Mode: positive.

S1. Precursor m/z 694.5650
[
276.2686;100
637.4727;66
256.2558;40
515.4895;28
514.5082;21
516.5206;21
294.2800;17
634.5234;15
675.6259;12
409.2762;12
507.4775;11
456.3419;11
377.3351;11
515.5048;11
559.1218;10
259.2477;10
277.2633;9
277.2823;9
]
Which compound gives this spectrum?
Best ion formula, uncertain: C41H76NO7+. Retention time: 8.0 min.

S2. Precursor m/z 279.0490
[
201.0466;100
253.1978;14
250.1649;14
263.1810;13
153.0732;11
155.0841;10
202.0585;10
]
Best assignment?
Formula candidates: C14H10ClF2N2+, score 0.11. Retention time: 8.1 min.

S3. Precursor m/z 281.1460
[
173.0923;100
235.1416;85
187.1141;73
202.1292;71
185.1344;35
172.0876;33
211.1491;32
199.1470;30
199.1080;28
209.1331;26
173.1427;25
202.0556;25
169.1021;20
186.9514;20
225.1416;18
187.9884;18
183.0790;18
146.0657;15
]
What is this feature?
Low-mass fragments fit 173.0923 C7H13N2O3+. Retention time: 7.9 min.

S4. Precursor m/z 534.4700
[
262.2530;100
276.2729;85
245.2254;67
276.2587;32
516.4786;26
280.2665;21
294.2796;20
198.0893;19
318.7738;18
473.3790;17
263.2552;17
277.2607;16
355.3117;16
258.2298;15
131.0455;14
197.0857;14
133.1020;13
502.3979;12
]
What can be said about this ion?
Low-mass fragments fit 133.1020 C10H13+. Retention time: 8.1 min.

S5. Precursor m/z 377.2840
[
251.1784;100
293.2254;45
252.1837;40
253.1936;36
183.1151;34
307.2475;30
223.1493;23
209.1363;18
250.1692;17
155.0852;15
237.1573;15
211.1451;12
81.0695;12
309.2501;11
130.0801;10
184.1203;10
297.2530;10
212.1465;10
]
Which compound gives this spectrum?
Low-mass fragments fit 155.0852 C12H11+, 81.0695 C6H9+. Retention time: 8.2 min.

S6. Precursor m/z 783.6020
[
184.0738;100 = C5H15NO4P+
697.5290;7 = C39H74N2O6P+ (C5H10O lost)
698.5472;6 = C40H77NO6P+ (C4H7NO lost)
185.0708;5 = C11H9N2O+
125.0012;4
86.0962;3
607.3910;3
600.4936;2
87.1009;2
697.5558;2
551.3328;2
]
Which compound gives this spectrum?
C44H84N2O7P+; most likely C44H83N2O7P as [M+H]+. No structure assigned. Estimated probability 0.83. Retention time: 8.0 min.

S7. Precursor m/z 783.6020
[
184.0735;100 = C5H15NO4P+
697.5165;8 = C40H74O7P+ (C4H10N2 lost)
697.5494;8
185.0765;8
86.0983;6
698.5313;4 = C43H73NO4P+ (CH11NO3 lost)
125.0024;4
71.0778;4
663.4528;3
607.3844;3
698.5646;3
551.3279;2
]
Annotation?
C44H84N2O7P+; most likely C44H83N2O7P as [M+H]+. No structure assigned. This scan alone may not settle the call. Estimated probability 0.79. Retention time: 8.0 min.

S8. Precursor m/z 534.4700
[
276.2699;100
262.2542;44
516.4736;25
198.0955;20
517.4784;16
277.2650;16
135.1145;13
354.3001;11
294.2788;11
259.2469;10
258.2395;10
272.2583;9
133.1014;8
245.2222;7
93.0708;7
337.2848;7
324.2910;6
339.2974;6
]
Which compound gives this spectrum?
Low-mass fragments fit 133.1014 C10H13+, 93.0708 C7H9+. Formula candidates: C37H60NO+, score 0.21. Retention time: 8.1 min.

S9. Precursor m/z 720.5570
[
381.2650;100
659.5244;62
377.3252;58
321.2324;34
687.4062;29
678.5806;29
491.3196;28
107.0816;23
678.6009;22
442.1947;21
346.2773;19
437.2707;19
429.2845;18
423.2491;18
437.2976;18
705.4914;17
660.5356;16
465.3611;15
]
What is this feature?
Best ion formula, uncertain: C39H79NO8P+. Retention time: 8.2 min.

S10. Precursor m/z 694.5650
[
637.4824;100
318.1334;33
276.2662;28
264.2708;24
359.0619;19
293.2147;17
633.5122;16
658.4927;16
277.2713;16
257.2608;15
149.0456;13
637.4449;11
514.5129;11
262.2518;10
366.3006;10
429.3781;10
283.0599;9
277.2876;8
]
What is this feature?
Best ion formula, uncertain: C41H76NO7+. This scan alone may not settle the call. Retention time: 8.0 min.

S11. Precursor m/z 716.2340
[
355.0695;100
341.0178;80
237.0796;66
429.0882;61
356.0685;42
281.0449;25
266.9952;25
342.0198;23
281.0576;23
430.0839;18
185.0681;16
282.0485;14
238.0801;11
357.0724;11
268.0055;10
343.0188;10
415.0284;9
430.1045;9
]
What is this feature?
Likely siloxane background ion. Estimated probability 0.95. Retention time: 7.9 min.

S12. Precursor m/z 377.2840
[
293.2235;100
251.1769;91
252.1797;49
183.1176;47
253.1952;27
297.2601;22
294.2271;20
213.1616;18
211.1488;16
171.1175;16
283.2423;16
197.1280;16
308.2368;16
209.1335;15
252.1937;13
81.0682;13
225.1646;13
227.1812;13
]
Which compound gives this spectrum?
Low-mass fragments fit 171.1175 C13H15+. Retention time: 8.2 min.

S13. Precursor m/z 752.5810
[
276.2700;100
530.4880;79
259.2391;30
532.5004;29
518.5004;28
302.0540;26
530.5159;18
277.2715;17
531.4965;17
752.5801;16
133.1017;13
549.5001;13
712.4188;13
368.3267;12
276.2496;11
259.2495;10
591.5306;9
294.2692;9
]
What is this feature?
Mass differences fit C8H13NO5 to 549.5001. Low-mass fragments fit 133.1017 C10H13+. Retention time: 8.0 min.

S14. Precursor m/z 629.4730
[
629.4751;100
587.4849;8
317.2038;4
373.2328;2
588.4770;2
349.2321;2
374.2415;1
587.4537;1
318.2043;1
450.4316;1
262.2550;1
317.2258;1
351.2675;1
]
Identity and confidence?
Best ion formula, uncertain: C37H66NaO6+. This scan alone may not settle the call. Retention time: 8.1 min.

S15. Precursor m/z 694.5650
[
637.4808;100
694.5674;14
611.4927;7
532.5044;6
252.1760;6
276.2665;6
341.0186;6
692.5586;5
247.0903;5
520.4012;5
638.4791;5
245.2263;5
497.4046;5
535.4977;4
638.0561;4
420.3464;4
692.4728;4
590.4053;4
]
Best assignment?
Best ion formula, uncertain: C41H76NO7+. This scan alone may not settle the call. Retention time: 8.0 min.

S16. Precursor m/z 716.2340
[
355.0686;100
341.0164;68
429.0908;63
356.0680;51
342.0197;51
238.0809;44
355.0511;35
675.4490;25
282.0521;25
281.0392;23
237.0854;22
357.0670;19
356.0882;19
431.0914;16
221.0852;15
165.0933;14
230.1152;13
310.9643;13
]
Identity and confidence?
Likely siloxane background ion. This scan alone may not settle the call. Estimated probability 0.93. Retention time: 7.9 min.

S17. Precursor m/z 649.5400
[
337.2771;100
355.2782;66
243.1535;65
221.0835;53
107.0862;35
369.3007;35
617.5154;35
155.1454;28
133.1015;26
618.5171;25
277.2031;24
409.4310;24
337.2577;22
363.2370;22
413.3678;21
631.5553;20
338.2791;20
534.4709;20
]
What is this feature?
Mass differences fit CH4O to 617.5154. Low-mass fragments fit 133.1015 C10H13+, 107.0862 C8H11+. Retention time: 8.1 min.

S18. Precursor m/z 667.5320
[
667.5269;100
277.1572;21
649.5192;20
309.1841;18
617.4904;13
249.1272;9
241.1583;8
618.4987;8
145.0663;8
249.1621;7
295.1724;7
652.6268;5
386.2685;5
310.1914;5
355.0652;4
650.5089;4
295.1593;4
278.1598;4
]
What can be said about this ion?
Mass differences fit H2O to 649.5192. Retention time: 8.2 min.

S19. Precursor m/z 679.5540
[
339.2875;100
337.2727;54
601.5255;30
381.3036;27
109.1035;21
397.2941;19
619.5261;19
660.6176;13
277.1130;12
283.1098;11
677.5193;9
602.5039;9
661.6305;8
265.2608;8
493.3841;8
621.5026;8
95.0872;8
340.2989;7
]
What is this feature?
Best ion formula, uncertain: C41H75O7+. This scan alone may not settle the call. Retention time: 8.2 min.

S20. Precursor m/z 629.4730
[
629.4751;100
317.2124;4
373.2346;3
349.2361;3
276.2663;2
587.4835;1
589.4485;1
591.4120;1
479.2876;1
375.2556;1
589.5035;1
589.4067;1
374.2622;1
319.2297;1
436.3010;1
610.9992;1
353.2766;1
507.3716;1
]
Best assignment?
Best ion formula, uncertain: C37H66NaO6+. This scan alone may not settle the call. Retention time: 8.1 min.

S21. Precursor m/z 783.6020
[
184.0734;100 = C5H15NO4P+
697.5363;18
698.5555;5
698.5268;5 = C43H73NO4P+ (CH11NO3 lost)
185.0760;5
125.0011;4
186.0786;3
154.1194;2
663.4520;2
]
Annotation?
C44H84N2O7P+; most likely C44H83N2O7P as [M+H]+. No structure assigned. Estimated probability 0.83. Retention time: 8.0 min.

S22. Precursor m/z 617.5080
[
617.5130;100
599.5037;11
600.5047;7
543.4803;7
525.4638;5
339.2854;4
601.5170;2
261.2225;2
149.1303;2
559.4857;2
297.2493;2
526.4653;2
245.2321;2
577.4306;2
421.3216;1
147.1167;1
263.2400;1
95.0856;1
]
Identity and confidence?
Low-mass fragments fit 147.1167 C11H15+, 95.0856 C7H11+. Retention time: 7.9 min.

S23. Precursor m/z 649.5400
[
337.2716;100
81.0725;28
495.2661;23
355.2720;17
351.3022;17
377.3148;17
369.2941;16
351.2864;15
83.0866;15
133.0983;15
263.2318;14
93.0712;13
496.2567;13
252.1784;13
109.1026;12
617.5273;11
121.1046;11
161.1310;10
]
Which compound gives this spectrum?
Best ion formula, uncertain: C38H74NaO6+. Retention time: 8.1 min.

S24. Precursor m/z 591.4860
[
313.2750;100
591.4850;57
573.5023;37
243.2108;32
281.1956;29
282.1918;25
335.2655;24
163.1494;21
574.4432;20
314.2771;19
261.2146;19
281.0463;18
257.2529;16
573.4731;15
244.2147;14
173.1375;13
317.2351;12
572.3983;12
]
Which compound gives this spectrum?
Unknown. Retention time: 8.0 min.

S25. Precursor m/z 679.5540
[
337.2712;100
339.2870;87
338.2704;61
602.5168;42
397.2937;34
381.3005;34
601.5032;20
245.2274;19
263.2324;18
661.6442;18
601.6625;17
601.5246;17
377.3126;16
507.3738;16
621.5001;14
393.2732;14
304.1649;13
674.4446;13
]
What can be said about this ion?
Best ion formula, uncertain: C41H75O7+. This scan alone may not settle the call. Retention time: 8.2 min.

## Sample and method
Acquired on: Xevo TQ MS
Run type: pooled QC
Dataset: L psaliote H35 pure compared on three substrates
